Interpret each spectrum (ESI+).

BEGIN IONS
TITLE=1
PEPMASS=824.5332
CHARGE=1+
85.1014 184 C6H13+
87.0443 442 C4H7O2+
89.0599 566 C4H9O2+
103.0391 999 C4H7O3+
121.0651 265 C8H9O+
133.0860 246 C6H13O3+
147.0805 186 C10H11O+
165.0916 106 C10H13O2+
184.0735 299 C9H12O4+•
233.1904 153 C16H25O+
247.2059 218 C17H27O+
277.2167 146 C18H29O2+
291.2322 150 C19H31O2+
824.5398 228 C41H78NO15+ precursor
END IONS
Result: [M+NH4]+ of C41H74O15; best candidate, uncertain: CCCCCCCCCc1ccc(OCCOCCOCCOCCOCCOCCOCCOCCOCCOCCOCCOCCOCC(=O)O)cc1. tR 381 s.
Candidates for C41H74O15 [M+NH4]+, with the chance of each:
  CCCCCCCCCc1ccc(OCCOCCOCCOCCOCCOCCOCCOCCOCCOCCOCCOCCOCC(=O)O)cc1: 60%
  CCC(C)CCC(CC)c1ccc(OCCOCCOCCOCCOCCOCCOCCOCCOCCOCCOCCOCCOCC(=O)O)cc1: 6%
  CCCCCCCCc1ccc(OCCOCCOCCOCCOCCOCCOCCOCCOCCOCCOCCOCCOCC(=O)OC)cc1: 3%
  none of these: 31%

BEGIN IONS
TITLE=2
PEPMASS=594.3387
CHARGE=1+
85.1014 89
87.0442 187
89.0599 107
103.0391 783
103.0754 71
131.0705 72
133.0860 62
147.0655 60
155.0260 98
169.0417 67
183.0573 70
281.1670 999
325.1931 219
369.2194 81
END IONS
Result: Fragments with one fitting formula: 133.0860 C6H13O3+, 131.0705 C6H11O3+, 103.0754 C5H11O2+, 103.0391 C4H7O3+, 89.0599 C4H9O2+, 87.0442 C4H7O2+, 85.1014 C6H13+. Candidate ion formulas, none certain: C28H53NO10P+, score 0.31. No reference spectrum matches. tR 396 s.

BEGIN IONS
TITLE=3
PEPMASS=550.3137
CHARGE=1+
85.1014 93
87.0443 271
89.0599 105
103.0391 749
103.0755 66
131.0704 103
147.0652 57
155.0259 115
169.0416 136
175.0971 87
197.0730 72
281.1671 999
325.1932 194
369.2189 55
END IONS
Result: Candidate ion formulas, none certain: C26H49NO9P+, score 0.56. Under C26H49NO9P+: fragment formulas: 369.2189 C20H34O4P+, 325.1932 C18H30O3P+, 175.0971 C8H15O4+, 147.0652 C6H11O4+, 131.0704 C6H11O3+, 103.0755 C5H11O2+, 103.0391 C4H7O3+, 89.0599 C4H9O2+, 87.0443 C4H7O2+, 85.1014 C6H13+. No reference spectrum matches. tR 399 s.

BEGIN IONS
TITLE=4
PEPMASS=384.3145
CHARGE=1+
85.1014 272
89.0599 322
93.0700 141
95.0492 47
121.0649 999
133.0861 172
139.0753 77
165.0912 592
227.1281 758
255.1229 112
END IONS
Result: Fragments with one fitting formula: 133.0861 C6H13O3+, 121.0649 C8H9O+, 93.0700 C7H9+, 89.0599 C4H9O2+, 85.1014 C6H13+. No formula scored well. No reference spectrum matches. tR 400 s.

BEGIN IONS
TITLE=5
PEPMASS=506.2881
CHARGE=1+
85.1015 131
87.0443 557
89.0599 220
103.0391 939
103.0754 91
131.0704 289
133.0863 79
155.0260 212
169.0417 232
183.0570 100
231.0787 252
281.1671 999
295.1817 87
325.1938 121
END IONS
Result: Fragments with one fitting formula: 133.0863 C6H13O3+, 131.0704 C6H11O3+, 103.0754 C5H11O2+, 103.0391 C4H7O3+, 89.0599 C4H9O2+, 87.0443 C4H7O2+, 85.1015 C6H13+. Candidate ion formulas, none certain: C24H45NO8P+, score 0.39. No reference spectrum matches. tR 400 s.

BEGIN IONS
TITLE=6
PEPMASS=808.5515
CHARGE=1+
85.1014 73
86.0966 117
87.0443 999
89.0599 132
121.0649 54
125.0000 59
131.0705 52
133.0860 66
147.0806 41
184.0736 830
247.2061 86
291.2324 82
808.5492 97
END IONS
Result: Fragments with one fitting formula: 133.0860 C6H13O3+, 131.0705 C6H11O3+, 121.0649 C8H9O+, 89.0599 C4H9O2+, 87.0443 C4H7O2+, 86.0966 C5H12N+, 85.1014 C6H13+. No formula scored well. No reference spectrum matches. tR 404 s.

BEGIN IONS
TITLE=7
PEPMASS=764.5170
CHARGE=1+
85.1014 74 C6H13+
87.0443 999 C4H7O2+
89.0599 237 C4H9O2+
121.0649 65 C8H9O+
131.0705 60 C6H11O3+
133.0861 123 C6H13O3+
147.0807 59 C10H11O+
165.0914 41 C10H13O2+
247.2060 134 C17H27O+
291.2324 121 C19H31O2+
764.5198 148 C39H74NO13+ precursor
END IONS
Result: [M+NH4]+ of C39H70O13; best candidate, uncertain: CCCCCCCCCc1ccc(OCCOCCOCCOCCOCCOCCOCCOCCOCCOCCOCCOC(C)=O)cc1. tR 405 s.
Candidates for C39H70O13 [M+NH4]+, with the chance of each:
  CCCCCCCCCc1ccc(OCCOCCOCCOCCOCCOCCOCCOCCOCCOCCOCCOC(C)=O)cc1: 64%
  none of these: 36%

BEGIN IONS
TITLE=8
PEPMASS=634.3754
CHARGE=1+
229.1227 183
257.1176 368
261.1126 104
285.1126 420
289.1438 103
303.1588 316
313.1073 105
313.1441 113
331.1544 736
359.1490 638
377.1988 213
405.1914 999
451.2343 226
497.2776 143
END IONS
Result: Candidate ion formulas, none certain: C38H52NO7+, score 0.52. The first would be C38H51NO7 as [M+H]+. Under C38H52NO7+: fragments: 405.1914 C22H29O7+, 359.1490 C20H23O6+, 331.1544 C19H23O5+, 313.1441 C19H21O4+, 313.1073 C18H17O5+, 303.1588 C18H23O4+, 289.1438 C17H21O4+, 285.1126 C17H17O4+, 261.1126 C15H17O4+, 257.1176 C16H17O3+, 229.1227 C15H17O2+. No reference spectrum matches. tR 405 s.

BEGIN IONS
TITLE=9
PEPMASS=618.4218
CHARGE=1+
85.1014 438 C6H13+
87.0443 247 C4H7O2+
89.0599 999 C4H9O2+
93.0701 117 C7H9+
121.0649 608 C8H9O+
133.0860 532 C6H13O3+
147.0807 291 C10H11O+
165.0912 321 C10H13O2+
177.1128 125 C8H17O4+
247.2061 603 C17H27O+
291.2322 555 C19H31O2+
447.2593 151 C22H39O9+ loss of C10H21NO
573.3995 127 C31H57O9+ loss of CH3NO
618.4244 559 C32H60NO10+ precursor
END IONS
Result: C32H60NO10+; most likely C32H56O10 as [M+NH4]+. No structure assigned. tR 409 s.
Candidates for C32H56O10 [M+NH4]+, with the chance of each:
  CCCCCCCCCc1ccc(OCCOCCOCCOCCOCCOCCOCCOCCC(=O)O)cc1: 48%
  CCCCCCCCCc1ccc(OCCOCCOCCOCCOCCOCCOCCOCC(=O)OC)cc1: 6%
  none of these: 46%

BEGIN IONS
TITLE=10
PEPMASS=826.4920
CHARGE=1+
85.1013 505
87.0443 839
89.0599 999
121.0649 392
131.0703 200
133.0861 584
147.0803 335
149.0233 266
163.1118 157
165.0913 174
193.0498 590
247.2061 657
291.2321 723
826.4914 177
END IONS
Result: Fragments with one fitting formula: 133.0861 C6H13O3+, 131.0703 C6H11O3+, 121.0649 C8H9O+, 89.0599 C4H9O2+, 87.0443 C4H7O2+, 85.1013 C6H13+. No formula scored well. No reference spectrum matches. tR 412 s.

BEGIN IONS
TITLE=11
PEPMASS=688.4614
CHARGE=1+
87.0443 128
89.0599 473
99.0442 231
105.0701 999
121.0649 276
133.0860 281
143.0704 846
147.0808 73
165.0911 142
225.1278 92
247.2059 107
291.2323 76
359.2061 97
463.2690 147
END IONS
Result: Fragments with one fitting formula: 143.0704 C7H11O3+, 133.0860 C6H13O3+, 121.0649 C8H9O+, 105.0701 C8H9+, 99.0442 C5H7O2+, 89.0599 C4H9O2+, 87.0443 C4H7O2+. Candidate ion formulas, none certain: C36H66NO11+, score 0.13. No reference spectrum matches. tR 413 s.

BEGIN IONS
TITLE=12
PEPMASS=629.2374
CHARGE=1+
105.0337 45 C7H5O+
163.0756 25 C10H11O2+
261.1101 406 C13H18NaO4+
409.1263 126 C21H22NaO7+
449.1582 19
507.1992 95 C27H32NaO8+ loss of C7H6O2
629.2369 999 C34H38NaO10+ precursor
END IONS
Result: C34H38NaO10+; most likely C34H38O10 as [M+Na]+. No structure assigned. tR 413 s.

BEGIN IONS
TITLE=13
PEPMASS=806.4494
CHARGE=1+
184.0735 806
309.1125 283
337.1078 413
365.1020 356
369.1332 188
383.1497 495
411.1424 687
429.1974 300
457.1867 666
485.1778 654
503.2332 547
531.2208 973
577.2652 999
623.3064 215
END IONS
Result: No formula scored well. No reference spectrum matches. tR 413 s.

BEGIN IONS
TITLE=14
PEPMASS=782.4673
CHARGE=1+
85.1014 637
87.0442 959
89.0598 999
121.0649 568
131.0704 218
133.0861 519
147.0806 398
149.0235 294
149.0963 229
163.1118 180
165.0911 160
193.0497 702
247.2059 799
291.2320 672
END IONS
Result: Fragments with one fitting formula: 149.0963 C10H13O+, 133.0861 C6H13O3+, 131.0704 C6H11O3+, 121.0649 C8H9O+, 89.0598 C4H9O2+, 87.0442 C4H7O2+, 85.1014 C6H13+. No formula scored well. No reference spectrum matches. tR 414 s.

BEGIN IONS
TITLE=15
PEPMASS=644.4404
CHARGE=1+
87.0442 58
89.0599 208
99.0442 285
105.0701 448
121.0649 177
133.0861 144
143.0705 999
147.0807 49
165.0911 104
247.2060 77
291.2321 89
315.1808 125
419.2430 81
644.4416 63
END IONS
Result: Fragments with one fitting formula: 143.0705 C7H11O3+, 133.0861 C6H13O3+, 121.0649 C8H9O+, 105.0701 C8H9+, 99.0442 C5H7O2+, 89.0599 C4H9O2+, 87.0442 C4H7O2+. Candidate ion formulas, none certain: C34H62NO10+, score 0.08. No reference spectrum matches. tR 414 s.

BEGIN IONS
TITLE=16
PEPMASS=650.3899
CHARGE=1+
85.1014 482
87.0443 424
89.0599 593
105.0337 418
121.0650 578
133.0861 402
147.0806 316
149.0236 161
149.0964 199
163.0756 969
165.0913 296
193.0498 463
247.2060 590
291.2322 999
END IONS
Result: Fragments with one fitting formula: 149.0964 C10H13O+, 133.0861 C6H13O3+, 121.0650 C8H9O+, 89.0599 C4H9O2+, 87.0443 C4H7O2+, 85.1014 C6H13+. Candidate ion formulas, none certain: C35H56NO10+, score 0.49. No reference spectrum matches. tR 418 s.

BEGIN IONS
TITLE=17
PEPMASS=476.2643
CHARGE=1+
81.0703 57 C6H9+
85.1014 55 C6H13+
87.0443 94 C4H7O2+
89.0598 154
95.0494 46 C6H7O+
95.0852 56 C7H11+
101.0599 148 C5H9O2+
105.0337 471 C7H5O+
119.0858 54 C9H11+
121.1015 72 C9H13+
133.0858 95
149.0963 64 C10H13O+
163.0756 999 C10H11O2+
285.2435 113 C17H33O3+ loss of C9H5NO4
END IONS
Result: C26H38NO7+; most likely C26H34O7 as [M+NH4]+. No structure assigned. Class: Benzene and substituted derivatives. tR 419 s.
Candidates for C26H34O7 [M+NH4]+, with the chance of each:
  CC(COC(=O)c1ccccc1)OCC(C)OCC(C)OCC(C)OC(=O)c1ccccc1: 44%
  none of these: 56%

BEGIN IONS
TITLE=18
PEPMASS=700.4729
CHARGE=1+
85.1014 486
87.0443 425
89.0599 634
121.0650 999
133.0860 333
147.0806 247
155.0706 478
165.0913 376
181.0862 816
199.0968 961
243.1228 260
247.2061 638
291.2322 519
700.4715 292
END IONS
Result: Fragments with one fitting formula: 155.0706 C8H11O3+, 133.0860 C6H13O3+, 121.0650 C8H9O+, 89.0599 C4H9O2+, 87.0443 C4H7O2+, 85.1014 C6H13+. No formula scored well. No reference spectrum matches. tR 420 s.

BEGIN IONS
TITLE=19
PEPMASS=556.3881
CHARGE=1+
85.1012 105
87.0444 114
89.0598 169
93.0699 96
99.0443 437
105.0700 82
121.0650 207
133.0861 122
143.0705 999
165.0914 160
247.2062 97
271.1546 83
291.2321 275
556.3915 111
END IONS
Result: Fragments with one fitting formula: 143.0705 C7H11O3+, 133.0861 C6H13O3+, 121.0650 C8H9O+, 105.0700 C8H9+, 99.0443 C5H7O2+, 93.0699 C7H9+, 89.0598 C4H9O2+, 87.0444 C4H7O2+, 85.1012 C6H13+. No formula scored well. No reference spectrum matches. tR 420 s.

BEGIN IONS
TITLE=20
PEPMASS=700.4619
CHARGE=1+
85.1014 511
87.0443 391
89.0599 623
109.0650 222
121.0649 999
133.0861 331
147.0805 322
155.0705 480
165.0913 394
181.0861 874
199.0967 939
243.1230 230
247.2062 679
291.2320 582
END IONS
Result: Fragments with one fitting formula: 155.0705 C8H11O3+, 133.0861 C6H13O3+, 121.0649 C8H9O+, 109.0650 C7H9O+, 89.0599 C4H9O2+, 87.0443 C4H7O2+, 85.1014 C6H13+. Candidate ion formulas, none certain: C37H66NO11+, score 0.28. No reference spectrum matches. tR 420 s.

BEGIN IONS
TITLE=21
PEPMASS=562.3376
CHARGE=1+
85.1014 268 C6H13+
87.0443 143 C4H7O2+
89.0599 266
115.0757 81 C6H11O2+
121.0650 427 C8H9O+
133.0861 173
147.0806 145 C10H11O+
149.0236 109 C8H5O3+
165.0913 279 C10H13O2+
193.0496 218 C10H9O4+
247.2060 236 C17H27O+
271.1548 227 C14H23O5+
291.2323 999 C19H31O2+
562.3378 141 C31H48NO8+ precursor
END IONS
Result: Best ion formula, uncertain: C31H48NO8+. tR 420 s.

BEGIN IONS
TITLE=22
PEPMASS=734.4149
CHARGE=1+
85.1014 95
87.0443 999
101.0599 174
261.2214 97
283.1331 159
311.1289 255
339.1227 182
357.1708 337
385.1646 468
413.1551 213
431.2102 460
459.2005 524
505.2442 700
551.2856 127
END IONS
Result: Fragments with one fitting formula: 101.0599 C5H9O2+, 87.0443 C4H7O2+, 85.1014 C6H13+. Candidate ion formulas, none certain: C39H60NO12+, score 0.09. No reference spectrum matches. tR 421 s.

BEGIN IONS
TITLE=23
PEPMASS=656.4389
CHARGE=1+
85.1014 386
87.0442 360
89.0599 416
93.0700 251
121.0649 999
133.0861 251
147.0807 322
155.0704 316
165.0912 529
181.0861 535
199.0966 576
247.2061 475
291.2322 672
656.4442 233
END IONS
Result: Candidate ion formulas, none certain: C35H62NO10+, score 0.77. The first would be C35H58O10 as [M+NH4]+. Under C35H62NO10+: main product ions: 291.2322 C19H31O2+, 247.2061 C17H27O+, 199.0966 C10H15O4+, 181.0861 C10H13O3+, 165.0912 C10H13O2+, 155.0704 C8H11O3+, 147.0807 C10H11O+, 121.0649 C8H9O+, 93.0700 C7H9+, 87.0442 C4H7O2+, 85.1014 C6H13+. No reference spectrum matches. tR 423 s.

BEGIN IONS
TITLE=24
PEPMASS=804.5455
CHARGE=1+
85.1016 73 C6H13+
87.0442 75 C4H7O2+
89.0599 154 C4H9O2+
97.1012 76 C7H13+
99.0441 53 C5H7O2+
121.0652 75 C8H9O+
125.0965 93 C8H13O+
133.0860 89 C6H13O3+
197.1173 73 C11H17O3+
215.1282 999 C11H19O4+
247.2058 96 C17H27O+
259.1543 100 C13H23O5+
291.2326 118 C19H31O2+
804.5507 80 C42H78NO13+ precursor
END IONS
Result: Best ion formula, uncertain: C42H78NO13+. tR 423 s.
Candidates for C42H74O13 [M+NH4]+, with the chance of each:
  CCCCCCCCCc1ccc(OCCOCCOCCOCCOCCOCCOCCOCCOCCOC(=O)CCCCCCCC(=O)O)cc1 (in silico): 12%
  none of these: 88%

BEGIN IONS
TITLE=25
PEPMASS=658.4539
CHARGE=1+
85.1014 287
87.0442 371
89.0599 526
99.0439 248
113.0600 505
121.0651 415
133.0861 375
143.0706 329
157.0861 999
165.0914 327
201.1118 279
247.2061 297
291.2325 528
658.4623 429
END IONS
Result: Candidate ion formulas, none certain: C35H64NO10+, score 0.74. Under C35H64NO10+: assigned ions: 291.2325 C19H31O2+, 247.2061 C17H27O+, 201.1118 C10H17O4+, 165.0914 C10H13O2+, 157.0861 C8H13O3+, 143.0706 C7H11O3+, 121.0651 C8H9O+, 113.0600 C6H9O2+, 99.0439 C5H7O2+, 87.0442 C4H7O2+, 85.1014 C6H13+. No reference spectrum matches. tR 426 s.

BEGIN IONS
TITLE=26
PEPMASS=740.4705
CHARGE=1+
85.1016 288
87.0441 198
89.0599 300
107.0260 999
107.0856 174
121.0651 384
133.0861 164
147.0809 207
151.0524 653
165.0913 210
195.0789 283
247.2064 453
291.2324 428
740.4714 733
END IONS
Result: Fragments with one fitting formula: 133.0861 C6H13O3+, 121.0651 C8H9O+, 107.0856 C8H11+, 89.0599 C4H9O2+, 87.0441 C4H7O2+, 85.1016 C6H13+. Candidate ion formulas, none certain: C36H71NO12P+, score 0.15. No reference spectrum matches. tR 427 s.

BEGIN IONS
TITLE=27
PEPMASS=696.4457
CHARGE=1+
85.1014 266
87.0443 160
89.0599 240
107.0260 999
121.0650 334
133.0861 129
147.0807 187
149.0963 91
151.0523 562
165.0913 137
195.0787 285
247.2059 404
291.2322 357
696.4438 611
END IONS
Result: Candidate ion formulas, none certain: C34H67NO11P+, score 0.66. Under C34H67NO11P+: fragment formulas: 291.2322 C19H31O2+, 247.2059 C17H27O+, 195.0787 C7H16O4P+, 165.0913 C10H13O2+, 151.0523 C5H12O3P+, 149.0963 C10H13O+, 147.0807 C10H11O+, 133.0861 C6H13O3+, 121.0650 C8H9O+, 89.0599 C4H9O2+, 87.0443 C4H7O2+, 85.1014 C6H13+. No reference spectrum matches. tR 429 s.

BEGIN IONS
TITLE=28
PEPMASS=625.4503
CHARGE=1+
81.0701 404 C6H9+
87.0442 344 C4H7O2+
95.0857 512 C7H11+
107.0856 340 C8H11+
109.1014 420 C8H13+
137.1326 438 C10H17+
199.1478 354 C15H19+
215.1436 466 C15H19O+
229.1593 728 C16H21O+
241.1591 464 C17H21O+
419.3319 578 C30H43O+
437.3429 919 C30H45O2+ loss of C9H16O4
463.3037 345
625.4440 999 C39H61O6+ precursor
END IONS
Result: Best ion formula, uncertain: C39H61O6+. This scan alone may not settle the call. tR 430 s.

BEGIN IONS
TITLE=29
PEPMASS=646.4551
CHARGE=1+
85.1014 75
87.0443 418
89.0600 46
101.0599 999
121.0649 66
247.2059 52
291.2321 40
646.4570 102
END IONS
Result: Fragments with one fitting formula: 121.0649 C8H9O+, 101.0599 C5H9O2+, 87.0443 C4H7O2+, 85.1014 C6H13+. Candidate ion formulas, none certain: C34H64NO10+, score 0.39. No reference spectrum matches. tR 430 s.

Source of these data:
Source given for the study: Homo sapiens
Mass spectrometer: Q Exactive
Setting: house
Extract: ethanol
Material: surface swab
Study: Homechem LCMS data
